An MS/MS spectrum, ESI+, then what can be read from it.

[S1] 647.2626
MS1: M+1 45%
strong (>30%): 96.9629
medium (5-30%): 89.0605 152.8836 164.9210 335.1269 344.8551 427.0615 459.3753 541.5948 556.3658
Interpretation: Tentative composition C38H40NaO8+. Another ion of the same compound would help confirm this. Much of the strong signal is not assigned to this ion. Retention 1.7 min. CE 27.5.

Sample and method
Species: Homo sapiens
Mass spectrometer: Thermo Q Exactive Orbitrap
Preparation in this study: Three-phase extraction (Hex:EtAc:ACN:water) with SPLASH internal standards; hexane and ACN phases analysed separately; reversed-phase Accucore C18 LC, Q Exactive Orbitrap, positive mode, dd-MS2.
Material: adipose tissue
Clinical group: healthy
Extract: acetonitrile phase (polar lipids)
This injection: sample source: Abdominal WAT; extraction phase: ACN
Project: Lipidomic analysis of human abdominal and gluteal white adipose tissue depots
